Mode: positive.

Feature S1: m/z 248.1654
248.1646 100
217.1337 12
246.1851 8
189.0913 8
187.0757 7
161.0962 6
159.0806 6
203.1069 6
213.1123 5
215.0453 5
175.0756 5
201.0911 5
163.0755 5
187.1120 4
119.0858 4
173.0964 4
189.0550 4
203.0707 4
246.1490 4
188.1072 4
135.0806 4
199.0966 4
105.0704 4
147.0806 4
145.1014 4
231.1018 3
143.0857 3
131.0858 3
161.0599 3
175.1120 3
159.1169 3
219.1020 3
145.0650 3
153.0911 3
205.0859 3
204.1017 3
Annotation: Composition C15H22NO2+; not identified further. Estimated probability 0.98. Eluted at 264 s.
Fragment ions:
105.0704 C8H9+ loss of C7H13NO2
119.0858 C9H11+ loss of C6H11NO2
131.0858 C10H11+ loss of C5H11NO2
135.0806 C9H11O+ loss of C6H11NO
143.0857 C11H11+ loss of C4H11NO2
145.0650 C10H9O+ loss of C5H13NO
145.1014 C11H13+ loss of C4H9NO2
147.0806 C10H11O+ loss of C5H11NO
153.0911 C9H13O2+ loss of C6H9N
159.0806 C11H11O+ loss of C4H11NO
159.1169 C12H15+ loss of C3H7NO2
161.0599 C10H9O2+ loss of C5H13N
161.0962 C11H13O+ loss of C4H9NO
163.0755 C10H11O2+ loss of C5H11N
173.0964 C12H13O+ loss of C3H9NO
175.0756 C11H11O2+ loss of C4H11N
175.1120 C12H15O+ loss of C3H7NO
187.1120 C13H15O+ loss of C2H7NO
188.1072 C12H14NO+ loss of C3H8O
189.0913 C12H13O2+ loss of C3H9N
203.1069 C13H15O2+ loss of C2H7N
204.1017 C12H14NO2+ loss of C3H8
248.1646 C15H22NO2+ (precursor)

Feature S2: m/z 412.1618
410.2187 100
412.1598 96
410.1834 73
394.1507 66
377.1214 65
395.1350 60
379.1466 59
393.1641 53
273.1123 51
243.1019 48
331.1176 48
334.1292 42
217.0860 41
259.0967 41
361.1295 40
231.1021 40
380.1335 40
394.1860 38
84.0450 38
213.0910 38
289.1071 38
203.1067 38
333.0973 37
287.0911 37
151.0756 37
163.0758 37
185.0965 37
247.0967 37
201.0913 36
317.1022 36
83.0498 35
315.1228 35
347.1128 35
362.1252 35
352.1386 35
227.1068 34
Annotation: Best ion formula, uncertain: C19H26NO9+. A better scan would help confirm this. Estimated probability 0.75. Eluted at 260 s.
Fragment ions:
83.0498 C5H7O+
151.0756 C9H11O2+
163.0758 C10H11O2+
185.0965 C13H13O+
201.0913 C13H13O2+
203.1067 C13H15O2+
213.0910 C14H13O2+ loss of C5H13NO7
217.0860 C13H13O3+ loss of C6H13NO6
227.1068 C15H15O2+ loss of C4H11NO7
231.1021 C14H15O3+ loss of C5H11NO6
243.1019 C15H15O3+ loss of C4H11NO6
247.0967 C14H15O4+ loss of C5H11NO5
259.0967 C15H15O4+ loss of C4H11NO5
273.1123 C16H17O4+ loss of C3H9NO5
287.0911 C16H15O5+ loss of C3H11NO4
289.1071 C16H17O5+ loss of C3H9NO4
315.1228 C18H19O5+ loss of CH7NO4
317.1022 C17H17O6+ loss of C2H9NO3
331.1176 C18H19O6+ loss of CH7NO3
333.0973 C17H17O7+ loss of C2H9NO2
334.1292 C17H20NO6+ loss of C2H6O3
347.1128 C18H19O7+ loss of CH7NO2
352.1386 C17H22NO7+ loss of C2H4O2
362.1252 C18H20NO7+ loss of CH6O2
380.1335 C18H22NO8+ loss of CH4O
394.1507 C19H24NO8+ loss of H2O
395.1350 C19H23O9+ loss of NH3
412.1598 C19H26NO9+ (precursor)

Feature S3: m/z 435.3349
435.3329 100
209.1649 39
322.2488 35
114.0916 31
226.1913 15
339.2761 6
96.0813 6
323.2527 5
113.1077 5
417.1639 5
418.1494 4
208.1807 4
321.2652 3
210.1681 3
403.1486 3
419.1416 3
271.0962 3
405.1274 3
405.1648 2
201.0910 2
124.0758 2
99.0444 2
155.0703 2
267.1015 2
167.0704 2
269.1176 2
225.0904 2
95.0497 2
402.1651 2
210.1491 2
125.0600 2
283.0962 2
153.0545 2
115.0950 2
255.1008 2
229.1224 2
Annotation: Best ion formula, uncertain: C24H43N4O3+. Estimated probability 0.57. Eluted at 265 s.
Fragment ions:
95.0497 C6H7O+
96.0813 C6H10N+
99.0444 C5H7O2+
113.1077 C6H13N2+
114.0916 C6H12NO+
124.0758 C7H10NO+
125.0600 C7H9O2+
153.0545 C8H9O3+
155.0703 C8H11O3+
167.0704 C9H11O3+
201.0910 C13H13O2+
208.1807 C12H22N3+
209.1649 C12H21N2O+
210.1491 C12H20NO2+
226.1913 C12H24N3O+
229.1224 C15H17O2+
321.2652 C18H33N4O+ loss of C6H10O2
322.2488 C18H32N3O2+ loss of C6H11NO
339.2761 C18H35N4O2+ loss of C6H8O
435.3329 C24H43N4O3+ (precursor)

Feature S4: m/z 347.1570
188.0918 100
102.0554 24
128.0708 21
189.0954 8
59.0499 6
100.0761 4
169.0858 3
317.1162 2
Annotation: Small ions: 102.0554 C4H8NO2+, 59.0499 C3H7O+. Tentative formulas, best first: C13H23N4O7+ (76% of fragment height). Eluted at 266 s.

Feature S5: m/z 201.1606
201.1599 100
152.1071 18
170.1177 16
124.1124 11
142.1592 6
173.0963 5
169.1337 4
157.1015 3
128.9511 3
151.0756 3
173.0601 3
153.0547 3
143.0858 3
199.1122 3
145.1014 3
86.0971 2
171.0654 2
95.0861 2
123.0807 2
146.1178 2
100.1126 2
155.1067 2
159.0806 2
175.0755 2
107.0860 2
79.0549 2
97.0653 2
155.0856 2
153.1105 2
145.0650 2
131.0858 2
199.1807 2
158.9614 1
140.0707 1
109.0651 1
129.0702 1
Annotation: Best ion formula, uncertain: C10H21N2O2+. Estimated probability 0.83. Eluted at 262 s.
Fragment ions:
79.0549 C6H7+ loss of C4H14N2O2
86.0971 C5H12N+ loss of C5H9NO2
95.0861 C7H11+ loss of C3H10N2O2
97.0653 C6H9O+ loss of C4H12N2O
100.1126 C6H14N+ loss of C4H7NO2
107.0860 C8H11+ loss of C2H10N2O2
109.0651 C7H9O+ loss of C3H12N2O
123.0807 C8H11O+ loss of C2H10N2O
124.1124 C8H14N+ loss of C2H7NO2
142.1592 C9H20N+ loss of CHNO2
146.1178 C7H16NO2+ loss of C3H5N
152.1071 C9H14NO+ loss of CH7NO
155.1067 C9H15O2+ loss of CH6N2
169.1337 C9H17N2O+ loss of CH4O
170.1177 C9H16NO2+ loss of CH5N
201.1599 C10H21N2O2+ (precursor)

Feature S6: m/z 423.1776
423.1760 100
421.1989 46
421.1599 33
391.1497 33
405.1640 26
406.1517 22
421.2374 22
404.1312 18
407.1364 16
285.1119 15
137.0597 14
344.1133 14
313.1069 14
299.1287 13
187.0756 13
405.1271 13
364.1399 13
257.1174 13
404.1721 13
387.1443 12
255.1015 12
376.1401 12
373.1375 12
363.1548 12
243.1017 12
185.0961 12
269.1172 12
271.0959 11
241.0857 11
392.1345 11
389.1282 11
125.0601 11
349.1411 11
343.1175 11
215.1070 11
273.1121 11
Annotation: Precursor loses NH3 to 406.1517, CH5N to 392.1345, CH4O to 391.1497, C2H4O2 to 363.1548. Eluted at 264 s.

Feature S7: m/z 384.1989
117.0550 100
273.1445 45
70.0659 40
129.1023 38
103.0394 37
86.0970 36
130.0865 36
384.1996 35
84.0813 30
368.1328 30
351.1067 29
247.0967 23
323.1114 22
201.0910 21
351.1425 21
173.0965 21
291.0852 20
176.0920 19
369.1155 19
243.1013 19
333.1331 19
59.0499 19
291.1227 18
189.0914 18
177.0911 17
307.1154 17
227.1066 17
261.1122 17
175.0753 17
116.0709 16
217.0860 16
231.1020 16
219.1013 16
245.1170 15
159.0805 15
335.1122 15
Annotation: Small ions: 117.0550 C5H9O3+, 116.0709 C5H10NO2+, 103.0394 C4H7O3+, 86.0970 C5H12N+, 84.0813 C5H10N+, 70.0659 C4H8N+, 59.0499 C3H7O+. Commonly read as 86.0970 (leucine or isoleucine immonium), 84.0813 (lysine or pipecolate immonium), 70.0659 (proline immonium), though other structures fit. Eluted at 262 s.

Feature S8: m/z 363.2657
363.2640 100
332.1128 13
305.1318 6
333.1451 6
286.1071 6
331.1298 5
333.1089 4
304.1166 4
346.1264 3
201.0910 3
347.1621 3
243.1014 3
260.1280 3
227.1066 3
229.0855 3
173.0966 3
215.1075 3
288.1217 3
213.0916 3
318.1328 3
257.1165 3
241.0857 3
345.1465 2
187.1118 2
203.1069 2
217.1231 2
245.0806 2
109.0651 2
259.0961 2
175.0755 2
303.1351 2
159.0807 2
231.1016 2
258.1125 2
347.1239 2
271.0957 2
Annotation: Likely calcium adduct ion: CaC15H39N4O3+. Estimated probability 0.52. Eluted at 258 s.

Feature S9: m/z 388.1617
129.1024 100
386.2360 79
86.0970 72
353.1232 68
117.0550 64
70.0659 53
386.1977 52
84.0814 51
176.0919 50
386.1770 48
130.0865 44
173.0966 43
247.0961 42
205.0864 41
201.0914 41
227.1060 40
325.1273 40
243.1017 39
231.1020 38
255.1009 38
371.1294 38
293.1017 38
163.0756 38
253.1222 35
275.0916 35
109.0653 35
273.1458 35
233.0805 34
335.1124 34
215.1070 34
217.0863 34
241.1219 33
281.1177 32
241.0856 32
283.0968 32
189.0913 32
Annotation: Best ion formula, uncertain: C17H26NO9+. A better scan would help confirm this. Estimated probability 0.65. Eluted at 263 s.
Fragment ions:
109.0653 C7H9O+
117.0550 C5H9O3+
163.0756 C10H11O2+
173.0966 C12H13O+
176.0919 C7H14NO4+
189.0913 C12H13O2+ loss of C5H13NO7
201.0914 C13H13O2+ loss of C4H13NO7
205.0864 C12H13O3+ loss of C5H13NO6
215.1070 C14H15O2+ loss of C3H11NO7
227.1060 C15H15O2+ loss of C2H11NO7
231.1020 C14H15O3+ loss of C3H11NO6
241.0856 C15H13O3+ loss of C2H13NO6
241.1219 C16H17O2+ loss of CH9NO7
243.1017 C15H15O3+ loss of C2H11NO6
247.0961 C14H15O4+ loss of C3H11NO5
255.1009 C16H15O3+ loss of CH11NO6
275.0916 C15H15O5+ loss of C2H11NO4
293.1017 C15H17O6+ loss of C2H9NO3
325.1273 C16H21O7+ loss of CH5NO2
335.1124 C17H19O7+ loss of 2 H2O + NH3
353.1232 C17H21O8+ loss of H2O + NH3

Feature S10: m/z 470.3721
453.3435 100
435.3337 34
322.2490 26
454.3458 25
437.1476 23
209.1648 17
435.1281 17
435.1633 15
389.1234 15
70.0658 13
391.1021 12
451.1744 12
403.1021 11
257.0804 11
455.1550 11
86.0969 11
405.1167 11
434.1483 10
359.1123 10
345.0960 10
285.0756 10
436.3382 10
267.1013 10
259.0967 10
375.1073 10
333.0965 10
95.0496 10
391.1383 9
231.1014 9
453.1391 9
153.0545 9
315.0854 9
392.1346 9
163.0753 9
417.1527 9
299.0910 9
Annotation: Best ion formula, uncertain: C24H48N5O4+. Estimated probability 0.54. Eluted at 265 s.
Fragment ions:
70.0658 C4H8N+
86.0969 C5H12N+
95.0496 C6H7O+
153.0545 C8H9O3+
163.0753 C10H11O2+
209.1648 C12H21N2O+
231.1014 C14H15O3+
257.0804 C15H13O4+
322.2490 C18H32N3O2+ loss of C6H16N2O2
435.3337 C24H43N4O3+ loss of H2O + NH3
453.3435 C24H45N4O4+ loss of NH3

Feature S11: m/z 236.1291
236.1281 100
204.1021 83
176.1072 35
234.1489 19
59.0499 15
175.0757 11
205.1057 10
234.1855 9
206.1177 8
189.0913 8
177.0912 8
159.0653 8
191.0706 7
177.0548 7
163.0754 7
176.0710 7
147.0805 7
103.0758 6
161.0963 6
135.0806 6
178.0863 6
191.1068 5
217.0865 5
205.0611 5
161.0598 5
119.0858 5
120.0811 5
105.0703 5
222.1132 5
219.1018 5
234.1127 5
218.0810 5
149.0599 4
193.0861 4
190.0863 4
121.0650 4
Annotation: C13H18NO3+; most likely C13H17NO3 as [M+H]+. No structure assigned. Estimated probability 0.84. Eluted at 259 s.
Ranked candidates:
14% Eupatoriochromene, CC(=O)c1cc2c(cc1O)OC(C)(C)C=C2 as [M+NH4]+
3% methyl (3S,4R)-4-(4-methoxyphenyl)pyrrolidine-3-carboxylate, COC(=O)C1CNCC1c1ccc(OC)cc1 as [M+H]+
3% 1-(6-hydroxy-2,2-dimethylchromen-7-yl)ethanone, CC(=O)c1cc2c(cc1O)C=CC(C)(C)O2 as [M+NH4]+
80% other
Fragment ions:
59.0499 C3H7O+ loss of C10H11NO2
103.0758 C5H11O2+ loss of C8H7NO
105.0703 C8H9+ loss of C5H9NO3
119.0858 C9H11+ loss of C4H7NO3
120.0811 C8H10N+ loss of C5H8O3
121.0650 C8H9O+ loss of C5H9NO2
135.0806 C9H11O+ loss of C4H7NO2
147.0805 C10H11O+ loss of C3H7NO2
149.0599 C9H9O2+ loss of C4H9NO
161.0598 C10H9O2+ loss of C3H9NO
161.0963 C11H13O+ loss of C2H5NO2
163.0754 C10H11O2+ loss of C3H7NO
175.0757 C11H11O2+ loss of C2H7NO
176.0710 C10H10NO2+ loss of C3H8O
176.1072 C11H14NO+ loss of C2H4O2
177.0548 C10H9O3+ loss of C3H9N
177.0912 C11H13O2+ loss of C2H5NO
178.0863 C10H12NO2+ loss of C3H6O
189.0913 C12H13O2+ loss of CH5NO
190.0863 C11H12NO2+ loss of C2H6O
191.0706 C11H11O3+ loss of C2H7N
191.1068 C12H15O2+ loss of CH3NO
193.0861 C11H13O3+ loss of C2H5N
204.1021 C12H14NO2+ loss of CH4O
206.1177 C12H16NO2+ loss of CH2O
219.1018 C13H15O3+ loss of NH3
222.1132 C12H16NO3+ loss of CH2
236.1281 C13H18NO3+ (precursor)

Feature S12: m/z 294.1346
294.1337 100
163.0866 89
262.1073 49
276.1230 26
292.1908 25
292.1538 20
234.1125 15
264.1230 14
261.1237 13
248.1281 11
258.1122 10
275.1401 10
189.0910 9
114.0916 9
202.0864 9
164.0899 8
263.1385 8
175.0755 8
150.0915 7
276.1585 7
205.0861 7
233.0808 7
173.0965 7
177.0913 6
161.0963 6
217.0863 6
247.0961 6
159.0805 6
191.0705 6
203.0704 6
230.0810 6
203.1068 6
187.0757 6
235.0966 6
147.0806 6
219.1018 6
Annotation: Composition C15H20NO5+; not identified further. Eluted at 259 s.

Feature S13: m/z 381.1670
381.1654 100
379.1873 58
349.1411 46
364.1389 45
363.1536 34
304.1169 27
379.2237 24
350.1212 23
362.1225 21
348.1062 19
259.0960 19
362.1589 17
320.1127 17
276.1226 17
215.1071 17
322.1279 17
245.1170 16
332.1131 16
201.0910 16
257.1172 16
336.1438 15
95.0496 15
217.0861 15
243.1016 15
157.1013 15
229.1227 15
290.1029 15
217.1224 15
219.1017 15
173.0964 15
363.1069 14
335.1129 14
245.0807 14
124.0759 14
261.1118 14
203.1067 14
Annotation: Best ion formula, uncertain: C18H25N2O7+. Another ion of the same compound would help confirm this. Estimated probability 0.64. Eluted at 260 s.
Fragment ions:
95.0496 C6H7O+
124.0759 C7H10NO+
157.1013 C12H13+
173.0964 C12H13O+
201.0910 C13H13O2+ loss of C5H12N2O5
203.1067 C13H15O2+ loss of C5H10N2O5
215.1071 C14H15O2+ loss of C4H10N2O5
217.0861 C13H13O3+ loss of C5H12N2O4
217.1224 C14H17O2+ loss of C4H8N2O5
219.1017 C13H15O3+ loss of C5H10N2O4
229.1227 C15H17O2+ loss of C3H8N2O5
243.1016 C15H15O3+ loss of C3H10N2O4
245.0807 C14H13O4+ loss of C4H12N2O3
245.1170 C15H17O3+ loss of C3H8N2O4
257.1172 C16H17O3+ loss of C2H8N2O4
259.0960 C15H15O4+ loss of C3H10N2O3
261.1118 C15H17O4+ loss of C3H8N2O3
276.1226 C15H18NO4+ loss of C3H7NO3
290.1029 C15H16NO5+ loss of C3H9NO2
304.1169 C16H18NO5+ loss of C2H7NO2
320.1127 C16H18NO6+ loss of C2H7NO
322.1279 C16H20NO6+ loss of C2H5NO
332.1131 C17H18NO6+ loss of CH7NO
335.1129 C17H19O7+ loss of CH6N2
336.1438 C17H22NO6+ loss of CH3NO
349.1411 C17H21N2O6+ loss of CH4O
364.1389 C18H22NO7+ loss of NH3
381.1654 C18H25N2O7+ (precursor)

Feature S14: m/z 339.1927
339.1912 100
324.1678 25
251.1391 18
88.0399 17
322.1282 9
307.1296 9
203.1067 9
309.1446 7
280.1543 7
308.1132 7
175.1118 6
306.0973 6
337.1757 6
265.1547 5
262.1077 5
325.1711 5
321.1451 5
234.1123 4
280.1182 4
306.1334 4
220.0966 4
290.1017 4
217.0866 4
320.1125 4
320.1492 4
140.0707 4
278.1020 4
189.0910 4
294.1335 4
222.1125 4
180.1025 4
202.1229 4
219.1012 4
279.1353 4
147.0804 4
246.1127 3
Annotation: Precursor loses C2H7N to 294.1335, C3H9N to 280.1182. Small ions: 88.0399 C3H6NO2+. Tentative formulas, best first: C17H27N2O5+ (68% of fragment height). Eluted at 258 s.

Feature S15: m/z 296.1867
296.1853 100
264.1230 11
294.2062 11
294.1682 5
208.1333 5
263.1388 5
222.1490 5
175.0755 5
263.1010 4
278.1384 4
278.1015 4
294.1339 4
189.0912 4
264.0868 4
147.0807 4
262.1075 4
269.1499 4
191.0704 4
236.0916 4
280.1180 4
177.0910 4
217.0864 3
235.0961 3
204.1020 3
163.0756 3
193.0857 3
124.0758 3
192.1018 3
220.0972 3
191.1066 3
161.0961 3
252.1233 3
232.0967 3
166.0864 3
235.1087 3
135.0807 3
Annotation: Best ion formula, uncertain: C16H26NO4+. Eluted at 259 s.

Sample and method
Listed for the study as a whole: Synechococcus, environmental samples
MS platform: Q Exactive HF-X
Study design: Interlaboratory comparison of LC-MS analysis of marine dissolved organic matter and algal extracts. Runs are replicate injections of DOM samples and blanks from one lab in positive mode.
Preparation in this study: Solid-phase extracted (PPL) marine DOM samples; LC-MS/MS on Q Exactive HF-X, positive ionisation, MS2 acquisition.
Method: positive mode, MS2, Q Exactive HF-X
Title: DOM Interlab-LCMS 2021 - lab 18
